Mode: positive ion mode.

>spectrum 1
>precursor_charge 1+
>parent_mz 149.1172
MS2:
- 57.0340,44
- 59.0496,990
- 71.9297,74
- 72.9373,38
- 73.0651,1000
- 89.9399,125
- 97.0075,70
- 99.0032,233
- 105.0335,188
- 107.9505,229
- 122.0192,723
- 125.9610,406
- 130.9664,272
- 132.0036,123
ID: Ion C7H17O3+, likely [M+H]+ of C7H16O3; structure open. Observed at 79 s.

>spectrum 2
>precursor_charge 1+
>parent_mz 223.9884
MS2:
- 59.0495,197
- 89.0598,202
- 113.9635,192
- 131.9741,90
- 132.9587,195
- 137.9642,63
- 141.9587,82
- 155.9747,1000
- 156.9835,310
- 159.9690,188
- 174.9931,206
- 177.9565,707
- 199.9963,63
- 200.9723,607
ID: Reads as inorganic or metal-containing ion. Observed at 98 s.

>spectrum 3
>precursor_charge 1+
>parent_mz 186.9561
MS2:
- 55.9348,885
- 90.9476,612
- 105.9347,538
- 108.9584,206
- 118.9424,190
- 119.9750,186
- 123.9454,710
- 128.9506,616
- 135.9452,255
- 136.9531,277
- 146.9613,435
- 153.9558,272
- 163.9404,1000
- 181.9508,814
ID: Reads as inorganic or metal-containing ion. Observed at 103 s.

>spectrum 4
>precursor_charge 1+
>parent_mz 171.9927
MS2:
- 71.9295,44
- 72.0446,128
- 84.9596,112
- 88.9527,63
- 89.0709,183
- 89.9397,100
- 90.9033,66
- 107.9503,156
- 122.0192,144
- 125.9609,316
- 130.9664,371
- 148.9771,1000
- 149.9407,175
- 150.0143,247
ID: Reads as inorganic or metal-containing ion. Observed at 98 s.

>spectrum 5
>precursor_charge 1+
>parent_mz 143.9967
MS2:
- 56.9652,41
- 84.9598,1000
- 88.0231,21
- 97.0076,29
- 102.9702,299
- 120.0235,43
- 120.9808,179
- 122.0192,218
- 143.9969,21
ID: Reads as inorganic or metal-containing ion. Observed at 99 s.

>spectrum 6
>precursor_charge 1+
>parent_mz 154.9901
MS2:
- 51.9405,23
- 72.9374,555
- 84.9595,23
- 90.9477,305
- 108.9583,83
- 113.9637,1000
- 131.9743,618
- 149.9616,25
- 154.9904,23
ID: Reads as inorganic or metal-containing ion. Observed at 98 s.

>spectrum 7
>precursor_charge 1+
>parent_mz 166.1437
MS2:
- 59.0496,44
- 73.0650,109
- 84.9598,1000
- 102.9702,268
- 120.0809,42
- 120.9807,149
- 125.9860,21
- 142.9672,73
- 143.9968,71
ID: Ion C7H20NO3+, likely [M+NH4]+ of C7H16O3; structure open. Some main peaks are unassigned, so the spectrum may be mixed. Observed at 81 s.

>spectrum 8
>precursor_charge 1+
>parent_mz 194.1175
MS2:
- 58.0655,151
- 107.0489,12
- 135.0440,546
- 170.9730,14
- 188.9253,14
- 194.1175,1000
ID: [M]+ of C11H16NO2; best candidate, uncertain: (4-carboxyphenyl)methyl-trimethylazanium, C[N+](C)(C)Cc1ccc(C(=O)O)cc1. Observed at 96 s.
Peaks: 58.0655 = C3H8N+; 135.0440 = C8H7O2+; 194.1175 = precursor
Candidates for C11H16NO2 [M]+, with the chance of each: (4-carboxyphenyl)methyl-trimethylazanium, C[N+](C)(C)Cc1ccc(C(=O)O)cc1 0.58; (3-carboxyphenyl)methyl-trimethylazanium, C[N+](C)(C)Cc1cccc(C(=O)O)c1 0.06; not listed 0.36

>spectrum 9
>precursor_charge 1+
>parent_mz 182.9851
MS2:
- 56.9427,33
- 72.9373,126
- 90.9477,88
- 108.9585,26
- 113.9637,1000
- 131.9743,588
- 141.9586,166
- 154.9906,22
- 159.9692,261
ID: Reads as inorganic or metal-containing ion. Observed at 95 s.

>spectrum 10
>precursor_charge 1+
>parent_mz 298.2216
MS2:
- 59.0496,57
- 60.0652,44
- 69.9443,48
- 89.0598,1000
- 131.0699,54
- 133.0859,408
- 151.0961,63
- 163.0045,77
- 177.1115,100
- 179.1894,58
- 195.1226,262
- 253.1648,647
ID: Best ion formula, uncertain: C13H32NO6+. Observed at 93 s.
Peaks: 59.0496 = C3H7O+; 89.0598 = C4H9O2+; 131.0699 = C6H11O3+; 133.0859 = C6H13O3+; 151.0961 = C6H15O4+; 195.1226 = C8H19O5+; 253.1648 = C11H25O6+

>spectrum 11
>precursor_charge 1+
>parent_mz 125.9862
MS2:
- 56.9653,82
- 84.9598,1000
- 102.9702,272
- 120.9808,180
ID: Probably not a sample metabolite as such: calcium adduct ion, CaC3H4NO2+. Observed at 94 s.

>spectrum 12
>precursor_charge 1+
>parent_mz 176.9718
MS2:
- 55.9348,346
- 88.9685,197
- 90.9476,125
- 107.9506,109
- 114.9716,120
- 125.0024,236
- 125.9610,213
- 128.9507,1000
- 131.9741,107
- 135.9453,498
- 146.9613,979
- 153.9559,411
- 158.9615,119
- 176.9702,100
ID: Reads as inorganic or metal-containing ion. Observed at 95 s.

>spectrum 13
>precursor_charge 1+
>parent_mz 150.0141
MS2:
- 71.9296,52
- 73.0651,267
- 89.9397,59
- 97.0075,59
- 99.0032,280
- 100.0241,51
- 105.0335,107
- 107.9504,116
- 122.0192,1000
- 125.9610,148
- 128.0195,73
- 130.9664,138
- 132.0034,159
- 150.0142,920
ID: Mass differences fit H2O to 132.0034, CO to 122.0192. No formula scored well. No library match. Observed at 95 s.

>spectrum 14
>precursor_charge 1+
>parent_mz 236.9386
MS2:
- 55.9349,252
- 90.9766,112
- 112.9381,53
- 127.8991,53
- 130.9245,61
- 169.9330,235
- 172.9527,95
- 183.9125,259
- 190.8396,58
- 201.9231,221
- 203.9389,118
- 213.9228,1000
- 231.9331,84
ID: Reads as inorganic or metal-containing ion. Observed at 87 s.

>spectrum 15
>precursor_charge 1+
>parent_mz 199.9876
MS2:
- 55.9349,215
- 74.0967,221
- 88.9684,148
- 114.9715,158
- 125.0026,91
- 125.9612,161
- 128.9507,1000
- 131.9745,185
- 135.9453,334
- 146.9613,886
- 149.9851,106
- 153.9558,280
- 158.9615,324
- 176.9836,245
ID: Reads as inorganic or metal-containing ion. Observed at 96 s.

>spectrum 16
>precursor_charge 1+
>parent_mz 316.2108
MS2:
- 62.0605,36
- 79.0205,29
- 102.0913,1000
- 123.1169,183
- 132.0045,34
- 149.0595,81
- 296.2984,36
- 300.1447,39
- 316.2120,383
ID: Ion C16H30NO5+, likely [M+H]+ of C16H29NO5; structure open. Likely class: Fatty Acyls. Observed at 110 s.
Peaks: 102.0913 = C5H12NO+; 123.1169 = C9H15+; 149.0595 = C9H9O2+; 316.2120 = precursor
Candidates for C16H29NO5 [M+H]+, with the chance of each: COC(=O)CCC(=O)OCCN1C(C)(C)CC(O)CC1(C)C 0.21; COC(=O)CCC(=O)OC1CC(C)(C)N(CCO)C(C)(C)C1 (in silico) 0.06; not listed 0.73

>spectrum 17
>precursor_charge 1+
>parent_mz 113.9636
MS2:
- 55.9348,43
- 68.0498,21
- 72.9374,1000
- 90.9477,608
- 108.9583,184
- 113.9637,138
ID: Probably not a sample metabolite as such: iron adduct ion, FeC2H4NO+. Observed at 93 s.

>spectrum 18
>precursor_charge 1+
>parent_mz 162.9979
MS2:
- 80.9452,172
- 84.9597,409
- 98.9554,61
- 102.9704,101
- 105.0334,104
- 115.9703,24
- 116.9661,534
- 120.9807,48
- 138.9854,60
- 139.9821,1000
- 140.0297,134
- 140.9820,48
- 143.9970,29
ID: Reads as inorganic or metal-containing ion. This scan alone may not settle the call. Observed at 88 s.

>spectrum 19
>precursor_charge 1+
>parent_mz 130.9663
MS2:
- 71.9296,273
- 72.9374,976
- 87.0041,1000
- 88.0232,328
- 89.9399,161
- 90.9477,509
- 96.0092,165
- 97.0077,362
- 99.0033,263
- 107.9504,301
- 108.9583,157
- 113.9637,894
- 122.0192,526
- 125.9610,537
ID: Probably not a sample metabolite as such: iron adduct ion, FeC2H5NO2+. Observed at 97 s.

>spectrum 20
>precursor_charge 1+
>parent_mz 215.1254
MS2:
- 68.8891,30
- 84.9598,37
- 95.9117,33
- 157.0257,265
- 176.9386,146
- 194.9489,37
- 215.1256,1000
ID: Composition C9H20NaO4+; not identified further. This ion alone may not settle the call. Observed at 117 s.

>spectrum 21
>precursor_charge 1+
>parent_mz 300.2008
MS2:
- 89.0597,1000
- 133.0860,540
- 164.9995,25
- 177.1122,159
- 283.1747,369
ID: [M+NH4]+ of C12H26O7; best candidate, uncertain: Hexaethylene glycol, OCCOCCOCCOCCOCCOCCO. Likely class: Organooxygen compounds. Observed at 82 s.
Peaks: 89.0597 = C4H9O2+; 133.0860 = C6H13O3+; 283.1747 = C12H27O7+
Candidates for C12H26O7 [M+NH4]+, with the chance of each: Hexaethylene glycol, OCCOCCOCCOCCOCCOCCO 0.53; not listed 0.47

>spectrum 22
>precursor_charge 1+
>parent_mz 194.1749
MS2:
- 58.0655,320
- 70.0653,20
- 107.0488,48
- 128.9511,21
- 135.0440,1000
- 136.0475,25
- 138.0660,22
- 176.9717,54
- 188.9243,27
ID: Best ion formula, uncertain: C9H24NO3+. The call may need more than this one scan. Observed at 81 s.

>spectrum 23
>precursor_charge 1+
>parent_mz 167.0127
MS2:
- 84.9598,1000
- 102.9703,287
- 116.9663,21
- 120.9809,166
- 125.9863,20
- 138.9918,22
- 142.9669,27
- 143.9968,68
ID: Reads as inorganic or metal-containing ion. Observed at 96 s.

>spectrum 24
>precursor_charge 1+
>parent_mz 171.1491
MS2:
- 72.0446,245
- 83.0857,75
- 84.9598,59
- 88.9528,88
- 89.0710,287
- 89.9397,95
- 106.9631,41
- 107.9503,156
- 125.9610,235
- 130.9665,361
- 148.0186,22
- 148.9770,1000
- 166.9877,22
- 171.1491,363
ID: Best ion formula, uncertain: C9H19N2O+. Some main peaks are unassigned, so the spectrum may be mixed. Observed at 97 s.

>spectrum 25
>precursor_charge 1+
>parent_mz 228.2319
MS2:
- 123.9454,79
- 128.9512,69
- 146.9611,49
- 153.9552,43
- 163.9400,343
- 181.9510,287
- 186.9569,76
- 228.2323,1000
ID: Reads as inorganic or metal-containing ion. Observed at 112 s.

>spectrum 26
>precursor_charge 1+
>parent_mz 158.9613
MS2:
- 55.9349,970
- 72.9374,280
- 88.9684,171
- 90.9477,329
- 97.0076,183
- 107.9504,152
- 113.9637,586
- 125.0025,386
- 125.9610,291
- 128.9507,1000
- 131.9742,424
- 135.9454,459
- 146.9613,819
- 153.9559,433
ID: Reads as inorganic or metal-containing ion. Observed at 93 s.

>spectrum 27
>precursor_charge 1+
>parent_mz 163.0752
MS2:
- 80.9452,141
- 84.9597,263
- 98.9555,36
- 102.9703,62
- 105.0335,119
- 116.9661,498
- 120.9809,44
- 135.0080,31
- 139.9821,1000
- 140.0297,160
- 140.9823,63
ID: Composition C10H11O2+; not identified further. Some main peaks are unassigned, so the spectrum may be mixed. Observed at 91 s.

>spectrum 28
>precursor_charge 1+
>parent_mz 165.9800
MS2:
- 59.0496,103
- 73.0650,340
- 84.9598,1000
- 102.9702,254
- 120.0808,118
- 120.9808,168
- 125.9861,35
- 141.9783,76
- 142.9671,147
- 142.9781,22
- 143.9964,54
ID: Reads as inorganic or metal-containing ion. Observed at 82 s.

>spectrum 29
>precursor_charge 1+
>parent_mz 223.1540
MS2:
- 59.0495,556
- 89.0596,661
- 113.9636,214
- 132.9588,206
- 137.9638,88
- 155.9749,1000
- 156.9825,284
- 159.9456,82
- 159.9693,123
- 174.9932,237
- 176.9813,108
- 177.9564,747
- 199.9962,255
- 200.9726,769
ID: Ion C10H23O5+, likely [M+H]+ of C10H22O5; structure open. Some main peaks are unassigned, so the spectrum may be mixed. Observed at 100 s.

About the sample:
Organism or sample type: Homo sapiens
Acquired on: Q Exactive
Preparation in this study: C18 reversed-phase UHPLC, positive mode, Thermo Q-Exactive; 5 µL injection.
Time: 12:00
Method: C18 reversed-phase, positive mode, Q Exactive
Study: SEED - - part 1 Jan 2018
MassIVE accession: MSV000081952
